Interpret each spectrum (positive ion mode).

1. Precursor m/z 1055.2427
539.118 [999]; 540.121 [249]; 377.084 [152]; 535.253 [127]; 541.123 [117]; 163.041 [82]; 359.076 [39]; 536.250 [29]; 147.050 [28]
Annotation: Ion formula C50H48NaO24+; adduct and structure open. Some main peaks are unassigned, so the spectrum may be mixed. Eluted at 243 s.

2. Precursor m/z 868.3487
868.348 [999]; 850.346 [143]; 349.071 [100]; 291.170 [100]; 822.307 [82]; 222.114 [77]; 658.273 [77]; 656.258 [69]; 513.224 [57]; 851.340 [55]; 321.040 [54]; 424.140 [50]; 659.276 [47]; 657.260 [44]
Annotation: Neutral losses: C2H6O to 822.307. Eluted at 210 s.

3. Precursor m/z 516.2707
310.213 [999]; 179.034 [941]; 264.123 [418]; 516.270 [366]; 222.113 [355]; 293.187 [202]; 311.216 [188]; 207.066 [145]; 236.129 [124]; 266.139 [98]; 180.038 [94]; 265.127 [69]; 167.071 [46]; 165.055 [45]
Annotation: Likely formula C27H37N3O7 ([M+H]+, ion C27H38N3O7+). Class: Phenols. Estimated probability 0.87. Eluted at 224 s.
Peaks:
  165.055 = C9H9O3+
  167.071 = C9H11O3+
  179.034 = C9H7O4+
  207.066 = C11H11O4+
  222.113 = C12H16NO3+
  236.129 = C13H18NO3+
  264.123 = C14H18NO4+
  266.139 = C14H20NO4+
  293.187 = C16H25N2O3+
  310.213 = C16H28N3O3+
  516.270 = C27H38N3O7+ (precursor)
Structure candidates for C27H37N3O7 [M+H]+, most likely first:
  0.11 COc1cc(C=CC(=O)NCCCCNCCCNC(=O)CCc2ccc(O)c(O)c2)cc(OC)c1O (in silico)
  0.04 COc1cc(C=CC(=O)NCCCNCCCCNC(=O)CCc2ccc(O)c(O)c2)cc(OC)c1O (in silico)
  0.85 none of these

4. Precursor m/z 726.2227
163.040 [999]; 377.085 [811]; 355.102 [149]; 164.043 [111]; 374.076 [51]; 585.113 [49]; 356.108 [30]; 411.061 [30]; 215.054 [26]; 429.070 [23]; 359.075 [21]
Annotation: Best ion formula, uncertain: C32H40NO18+. Another ion of the same compound would help confirm this. Estimated probability 0.51. Eluted at 155 s.
Peaks:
  163.040 = C9H7O3+
  355.102 = C16H19O9+
  585.113 = C24H25O17+

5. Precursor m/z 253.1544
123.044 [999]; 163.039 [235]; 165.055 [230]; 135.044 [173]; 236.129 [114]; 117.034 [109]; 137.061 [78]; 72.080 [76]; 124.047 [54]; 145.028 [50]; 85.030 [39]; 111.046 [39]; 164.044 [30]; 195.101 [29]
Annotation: [M+H]+ of C13H20N2O3, probably N-(4-aminobutyl)-3-(3,4-dihydroxyphenyl)propanimidic acid, NCCCCNC(=O)CCc1ccc(O)c(O)c1. Class: Phenols. Estimated probability 0.72. Eluted at 23 s.
Peaks:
  72.080 = C4H10N+ from *CCCCN
  117.034 = C8H5O+
  135.044 = C8H7O2+
  165.055 = C9H9O3+ from *C(=O)CCc1ccc(O)c(O)c1
  236.129 = C13H18NO3+
Structure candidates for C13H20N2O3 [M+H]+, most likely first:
  0.72 N-(4-aminobutyl)-3-(3,4-dihydroxyphenyl)propanimidic acid, NCCCCNC(=O)CCc1ccc(O)c(O)c1
  0.28 none of these

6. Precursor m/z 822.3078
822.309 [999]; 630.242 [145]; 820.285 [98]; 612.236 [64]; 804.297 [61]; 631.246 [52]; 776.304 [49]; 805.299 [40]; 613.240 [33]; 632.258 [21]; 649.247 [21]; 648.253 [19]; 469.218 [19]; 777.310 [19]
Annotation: Neutral losses: H2O to 804.297, CH2O2 to 776.304. Eluted at 229 s.

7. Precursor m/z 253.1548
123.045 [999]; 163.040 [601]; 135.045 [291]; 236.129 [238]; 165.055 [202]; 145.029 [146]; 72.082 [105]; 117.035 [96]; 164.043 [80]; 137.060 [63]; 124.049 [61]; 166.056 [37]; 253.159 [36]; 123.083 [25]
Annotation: [M+H]+ of C13H20N2O3, probably N-(4-aminobutyl)-3-(3,4-dihydroxyphenyl)propanimidic acid, NCCCCNC(=O)CCc1ccc(O)c(O)c1. Class: Phenols. Estimated probability 0.72. Eluted at 25 s.
Peaks:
  72.082 = C4H10N+ from *CCCCN
  135.045 = C8H7O2+
  165.055 = C9H9O3+ from *C(=O)CCc1ccc(O)c(O)c1
  236.129 = C13H18NO3+
  253.159 = C13H21N2O3+ (precursor)
Structure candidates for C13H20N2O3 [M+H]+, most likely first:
  0.72 N-(4-aminobutyl)-3-(3,4-dihydroxyphenyl)propanimidic acid, NCCCCNC(=O)CCc1ccc(O)c(O)c1
  0.28 none of these

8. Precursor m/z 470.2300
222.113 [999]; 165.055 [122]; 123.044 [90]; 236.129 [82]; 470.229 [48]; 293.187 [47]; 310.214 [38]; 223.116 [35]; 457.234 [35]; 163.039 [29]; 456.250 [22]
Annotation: Likely formula C25H31N3O6 ([M+H]+, ion C25H32N3O6+). This scan alone may not settle the call. Estimated probability 0.89. Eluted at 196 s.
Peaks:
  165.055 = C9H9O3+
  222.113 = C12H16NO3+
  236.129 = C13H18NO3+
  293.187 = C16H25N2O3+
  470.229 = C25H32N3O6+ (precursor)

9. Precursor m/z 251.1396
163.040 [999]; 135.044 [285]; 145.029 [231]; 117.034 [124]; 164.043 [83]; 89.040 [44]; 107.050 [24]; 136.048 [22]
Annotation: [M+H]+ of C13H18N2O3, probably Caffeoyl putrescin, NCCCCNC(=O)C=Cc1ccc(O)c(O)c1. Class: Cinnamic acids and derivatives. Estimated probability 0.88. Eluted at 46 s.
Peaks:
  89.040 = C7H5+
  117.034 = C8H5O+
  135.044 = C8H7O2+ from *C=Cc1ccc(O)c(O)c1
  163.040 = C9H7O3+ caffeoyl acylium
Structure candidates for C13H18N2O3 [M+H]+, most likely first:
  0.88 Caffeoyl putrescin, NCCCCNC(=O)C=Cc1ccc(O)c(O)c1
  0.12 none of these

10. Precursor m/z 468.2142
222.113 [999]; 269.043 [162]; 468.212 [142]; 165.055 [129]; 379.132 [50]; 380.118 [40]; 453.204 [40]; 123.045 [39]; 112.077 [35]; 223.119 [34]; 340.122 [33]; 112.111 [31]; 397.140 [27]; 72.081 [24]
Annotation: Tentative formulas, best first: C25H30N3O6+ 0.90. If right, neutral C25H29N3O6, [M+H]+. Assuming C25H30N3O6+: main product ions: 379.132 C21H19N2O5+, 222.113 C12H16NO3+, 165.055 C9H9O3+. Eluted at 181 s.

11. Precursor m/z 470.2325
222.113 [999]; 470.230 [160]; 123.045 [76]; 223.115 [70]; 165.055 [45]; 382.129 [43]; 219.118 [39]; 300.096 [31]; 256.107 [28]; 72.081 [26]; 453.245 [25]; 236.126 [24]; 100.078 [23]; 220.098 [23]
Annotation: Likely formula C25H31N3O6 ([M+H]+, ion C25H32N3O6+). This scan alone may not settle the call. Estimated probability 0.82. Eluted at 178 s.
Peaks:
  165.055 = C9H9O3+
  222.113 = C12H16NO3+
  382.129 = C21H20NO6+
  470.230 = C25H32N3O6+ (precursor)

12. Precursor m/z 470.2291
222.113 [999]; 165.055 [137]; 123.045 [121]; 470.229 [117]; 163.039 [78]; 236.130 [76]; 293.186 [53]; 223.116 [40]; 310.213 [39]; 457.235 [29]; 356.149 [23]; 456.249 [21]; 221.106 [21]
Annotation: Likely formula C25H31N3O6 ([M+H]+, ion C25H32N3O6+). This scan alone may not settle the call. Estimated probability 0.89. Eluted at 197 s.
Peaks:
  163.039 = C9H7O3+
  165.055 = C9H9O3+
  222.113 = C12H16NO3+
  236.130 = C13H18NO3+
  293.186 = C16H25N2O3+
  470.229 = C25H32N3O6+ (precursor)

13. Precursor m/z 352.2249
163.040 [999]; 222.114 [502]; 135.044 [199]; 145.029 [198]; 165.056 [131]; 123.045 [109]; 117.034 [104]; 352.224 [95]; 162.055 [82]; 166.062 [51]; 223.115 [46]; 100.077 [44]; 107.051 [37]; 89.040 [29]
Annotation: Tentative formulas, best first: C18H30N3O4+ 0.17. Eluted at 55 s.

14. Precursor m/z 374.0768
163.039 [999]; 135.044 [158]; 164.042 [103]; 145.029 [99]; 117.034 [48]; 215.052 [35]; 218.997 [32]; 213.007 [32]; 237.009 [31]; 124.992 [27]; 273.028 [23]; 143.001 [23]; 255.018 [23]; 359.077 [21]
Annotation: Unknown. Eluted at 145 s.

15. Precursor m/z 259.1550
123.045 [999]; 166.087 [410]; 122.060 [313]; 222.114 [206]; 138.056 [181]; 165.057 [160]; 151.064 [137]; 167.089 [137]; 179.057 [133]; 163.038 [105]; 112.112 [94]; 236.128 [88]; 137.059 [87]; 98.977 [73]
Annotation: Fragments with one fitting formula: 112.112 C7H14N+. Eluted at 189 s.

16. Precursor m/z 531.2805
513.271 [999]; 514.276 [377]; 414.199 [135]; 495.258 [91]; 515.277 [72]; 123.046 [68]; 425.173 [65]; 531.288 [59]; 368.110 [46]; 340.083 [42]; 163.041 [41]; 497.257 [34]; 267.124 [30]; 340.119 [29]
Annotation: Neutral losses: H2O to 513.271. Eluted at 233 s.

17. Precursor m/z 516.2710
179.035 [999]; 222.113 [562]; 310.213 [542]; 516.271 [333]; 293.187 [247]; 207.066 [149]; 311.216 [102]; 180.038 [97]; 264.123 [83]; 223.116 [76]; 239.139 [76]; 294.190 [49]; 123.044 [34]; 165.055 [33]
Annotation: Likely formula C27H37N3O7 ([M+H]+, ion C27H38N3O7+). Class: Phenols. Estimated probability 0.87. Eluted at 226 s.
Peaks:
  179.035 = C9H7O4+
  207.066 = C11H11O4+
  222.113 = C12H16NO3+
  239.139 = C12H19N2O3+
  264.123 = C14H18NO4+
  293.187 = C16H25N2O3+
  310.213 = C16H28N3O3+
  516.271 = C27H38N3O7+ (precursor)
Structure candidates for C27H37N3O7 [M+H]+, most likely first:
  0.11 COc1cc(C=CC(=O)NCCCCNCCCNC(=O)CCc2ccc(O)c(O)c2)cc(OC)c1O (in silico)
  0.04 COc1cc(C=CC(=O)NCCCNCCCCNC(=O)CCc2ccc(O)c(O)c2)cc(OC)c1O (in silico)
  0.85 none of these

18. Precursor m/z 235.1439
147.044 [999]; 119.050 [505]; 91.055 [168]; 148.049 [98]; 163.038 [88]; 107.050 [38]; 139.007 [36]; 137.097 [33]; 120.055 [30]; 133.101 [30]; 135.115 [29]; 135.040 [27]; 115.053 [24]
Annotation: [M+H]+ of C13H18N2O2; best candidate, uncertain: Coumaroyl putrescin, NCCCCNC(=O)C=Cc1ccc(O)cc1. Class: Cinnamic acids and derivatives. Estimated probability 0.57. Eluted at 43 s.
Peaks:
  91.055 = C7H7+
  119.050 = C8H7O+
  147.044 = C9H7O2+
Structure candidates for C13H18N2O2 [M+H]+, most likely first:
  0.57 Coumaroyl putrescin, NCCCCNC(=O)C=Cc1ccc(O)cc1
  0.43 none of these

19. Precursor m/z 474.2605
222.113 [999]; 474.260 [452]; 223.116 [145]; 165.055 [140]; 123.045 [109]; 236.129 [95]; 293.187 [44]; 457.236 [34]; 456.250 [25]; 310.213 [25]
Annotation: [M+H]+ of C25H35N3O6, probably Di-dihydrocaffeoyl spermidine, O=C(CCc1ccc(O)c(O)c1)NCCCCNCCCNC(=O)CCc1ccc(O)c(O)c1. Class: Phenols. Estimated probability 0.81. Eluted at 193 s.
Peaks:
  165.055 = C9H9O3+ from *C(=O)CCc1ccc(O)c(O)c1
  222.113 = C12H16NO3+ from *CCCNC(=O)CCc1ccc(O)c(O)c1
  236.129 = C13H18NO3+ from *CCCCNC(=O)CCc1ccc(O)c(O)c1
  293.187 = C16H25N2O3+
  474.260 = C25H36N3O6+ (precursor)
Structure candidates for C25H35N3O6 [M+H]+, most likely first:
  0.81 Di-dihydrocaffeoyl spermidine, O=C(CCc1ccc(O)c(O)c1)NCCCCNCCCNC(=O)CCc1ccc(O)c(O)c1
  0.06 NCCCCN(CCCNC(=O)CCc1ccc(O)c(O)c1)C(=O)CCc1ccc(O)c(O)c1
  0.03 NCCCNCCCCN(C(=O)CCc1ccc(O)c(O)c1)C(=O)CCc1ccc(O)c(O)c1
  0.03 NCCCN(CCCCNC(=O)CCc1ccc(O)c(O)c1)C(=O)CCc1ccc(O)c(O)c1
  0.07 none of these

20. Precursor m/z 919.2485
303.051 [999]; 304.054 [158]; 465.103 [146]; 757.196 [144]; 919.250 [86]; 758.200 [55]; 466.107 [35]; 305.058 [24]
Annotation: Tentatively Delphinidin-3-coumaroyl rutinoside-5-glucoside, CC1OC(OCC2OC(Oc3cc4c(OC5OC(CO)C(O)C(O)C5O)cc(O)cc4[o+]c3-c3cc(O)c(O)c(O)c3)C(O)C(O)C2O)C(O)C(O)C1OC(=O)C=Cc1ccc(O)cc1 or a related isomer (C42H47O23, [M]+). Class: Flavonoids. Estimated probability 0.54. Eluted at 215 s.
Peaks:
  303.051 = C15H11O7+
  465.103 = C21H21O12+
  757.196 = C36H37O18+
  919.250 = C42H47O23+ (precursor)
Structure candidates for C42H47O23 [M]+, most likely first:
  0.54 Delphinidin-3-coumaroyl rutinoside-5-glucoside, CC1OC(OCC2OC(Oc3cc4c(OC5OC(CO)C(O)C(O)C5O)cc(O)cc4[o+]c3-c3cc(O)c(O)c(O)c3)C(O)C(O)C2O)C(O)C(O)C1OC(=O)C=Cc1ccc(O)cc1
  0.04 CC1OC(OCC2OC(Oc3cc4c(OC5OC(CO)C(O)C(O)C5O)cc(O)cc4[o+]c3-c3cc(O)c(O)c(O)c3)C(O)C(O)C2O)C(O)C(OC(=O)C=Cc2ccc(O)cc2)C1O
  0.42 none of these

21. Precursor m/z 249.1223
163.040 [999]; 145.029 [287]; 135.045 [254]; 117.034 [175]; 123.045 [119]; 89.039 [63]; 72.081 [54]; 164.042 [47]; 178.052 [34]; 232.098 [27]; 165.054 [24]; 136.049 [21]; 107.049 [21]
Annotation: Tentative formulas, best first: C13H17N2O3+ 0.72. If right, neutral C13H16N2O3, [M+H]+. Assuming C13H17N2O3+: main product ions: 163.040 C9H7O3+, 145.029 C9H5O2+, 135.045 C8H7O2+, 117.034 C8H5O+, 89.039 C7H5+, 72.081 C4H10N+. Eluted at 31 s.

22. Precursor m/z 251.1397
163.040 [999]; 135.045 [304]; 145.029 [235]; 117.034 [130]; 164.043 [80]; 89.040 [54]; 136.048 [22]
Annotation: [M+H]+ of C13H18N2O3, probably Caffeoyl putrescin, NCCCCNC(=O)C=Cc1ccc(O)c(O)c1. Class: Cinnamic acids and derivatives. Estimated probability 0.88. Eluted at 45 s.
Peaks:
  89.040 = C7H5+
  117.034 = C8H5O+
  135.045 = C8H7O2+ from *C=Cc1ccc(O)c(O)c1
  163.040 = C9H7O3+ caffeoyl acylium
Structure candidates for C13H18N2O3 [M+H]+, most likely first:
  0.88 Caffeoyl putrescin, NCCCCNC(=O)C=Cc1ccc(O)c(O)c1
  0.12 none of these

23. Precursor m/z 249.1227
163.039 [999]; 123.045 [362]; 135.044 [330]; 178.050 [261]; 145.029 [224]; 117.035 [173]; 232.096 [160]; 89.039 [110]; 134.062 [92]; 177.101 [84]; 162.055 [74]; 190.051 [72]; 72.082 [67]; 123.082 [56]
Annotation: Neutral losses: NH3 to 232.096. Tentative formulas, best first: C13H17N2O3+ 0.90. If right, neutral C13H16N2O3, [M+H]+. Assuming C13H17N2O3+: fragments: 190.051 C10H8NO3+, 178.050 C9H8NO3+, 163.039 C9H7O3+, 162.055 C9H8NO2+, 145.029 C9H5O2+, 135.044 C8H7O2+, 134.062 C8H8NO+, 117.035 C8H5O+, 89.039 C7H5+, 72.082 C4H10N+. Eluted at 24 s.

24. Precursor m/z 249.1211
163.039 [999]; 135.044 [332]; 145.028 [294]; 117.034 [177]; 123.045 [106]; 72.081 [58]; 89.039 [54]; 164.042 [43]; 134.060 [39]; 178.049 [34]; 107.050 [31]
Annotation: Fragments with one fitting formula: 72.081 C4H10N+. Eluted at 29 s.

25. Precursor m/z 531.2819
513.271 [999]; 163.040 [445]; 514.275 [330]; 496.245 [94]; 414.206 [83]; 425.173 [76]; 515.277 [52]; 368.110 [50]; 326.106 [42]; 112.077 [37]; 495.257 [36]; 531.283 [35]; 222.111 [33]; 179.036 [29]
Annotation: Best ion formula, uncertain: C27H39N4O7+. Another ion of the same compound would help confirm this. Estimated probability 0.61. Eluted at 235 s.
Peaks:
  163.040 = C9H7O3+
  326.106 = C18H16NO5+
  414.206 = C22H28N3O5+
  496.245 = C27H34N3O6+
  513.271 = C27H37N4O6+
  531.283 = C27H39N4O7+ (precursor)

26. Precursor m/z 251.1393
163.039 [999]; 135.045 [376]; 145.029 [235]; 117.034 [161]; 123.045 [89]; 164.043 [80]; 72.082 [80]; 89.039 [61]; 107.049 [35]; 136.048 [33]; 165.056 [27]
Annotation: [M+H]+ of C13H18N2O3, probably Caffeoyl putrescin, NCCCCNC(=O)C=Cc1ccc(O)c(O)c1. Class: Cinnamic acids and derivatives. Estimated probability 0.88. Eluted at 35 s.
Peaks:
  72.082 = C4H10N+ from *CCCCN
  89.039 = C7H5+
  117.034 = C8H5O+
  135.045 = C8H7O2+ from *C=Cc1ccc(O)c(O)c1
  163.039 = C9H7O3+ caffeoyl acylium
Structure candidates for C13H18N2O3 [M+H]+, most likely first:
  0.88 Caffeoyl putrescin, NCCCCNC(=O)C=Cc1ccc(O)c(O)c1
  0.12 none of these

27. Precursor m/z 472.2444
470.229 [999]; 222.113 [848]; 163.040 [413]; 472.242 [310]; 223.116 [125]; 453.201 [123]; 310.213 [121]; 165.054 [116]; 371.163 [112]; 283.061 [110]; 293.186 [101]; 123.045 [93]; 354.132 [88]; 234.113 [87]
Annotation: Ion formula C25H34N3O6+; adduct and structure open. Estimated probability 1.00. Eluted at 208 s.
Peaks:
  163.040 = C9H7O3+
  222.113 = C12H16NO3+
  234.113 = C13H16NO3+
  283.061 = C16H11O5+
  293.186 = C16H25N2O3+
  310.213 = C16H28N3O3+
  371.163 = C20H23N2O5+
  472.242 = C25H34N3O6+ (precursor)

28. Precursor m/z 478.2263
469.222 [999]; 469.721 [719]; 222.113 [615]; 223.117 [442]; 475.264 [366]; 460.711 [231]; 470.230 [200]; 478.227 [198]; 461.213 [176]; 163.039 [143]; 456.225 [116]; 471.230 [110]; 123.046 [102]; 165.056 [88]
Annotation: Not annotated. Eluted at 199 s.

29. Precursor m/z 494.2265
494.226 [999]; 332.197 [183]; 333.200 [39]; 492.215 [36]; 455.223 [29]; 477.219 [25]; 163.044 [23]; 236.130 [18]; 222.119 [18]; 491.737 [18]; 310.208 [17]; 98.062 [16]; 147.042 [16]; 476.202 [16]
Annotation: Best ion formula, uncertain: C25H33N3NaO6+. Estimated probability 0.56. Eluted at 204 s.
Peaks:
  147.042 = C7H8NaO2+
  236.130 = C13H18NO3+
  494.226 = C25H33N3NaO6+ (precursor)
Structure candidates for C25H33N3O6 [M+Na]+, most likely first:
  0.14 O=C(C=Cc1ccc(O)c(O)c1)NCCCNCCCCNC(=O)CCc1ccc(O)c(O)c1
  0.06 O=C(C=Cc1ccc(O)c(O)c1)NCCCCNCCCNC(=O)CCc1ccc(O)c(O)c1
  0.03 NCCCN(CCCCNC(=O)C=Cc1ccc(O)c(O)c1)C(=O)CCc1ccc(O)c(O)c1
  0.77 none of these

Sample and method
Species named by the depositors: Homo sapiens
Mass spectrometer: maXis
Preparation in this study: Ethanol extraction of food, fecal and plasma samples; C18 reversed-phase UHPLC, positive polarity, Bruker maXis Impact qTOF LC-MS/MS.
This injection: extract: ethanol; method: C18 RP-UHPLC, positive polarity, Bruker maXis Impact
Study: CIAO C18-LC-MS/MS Positive Polarity
Tags: fecal, plasma, food
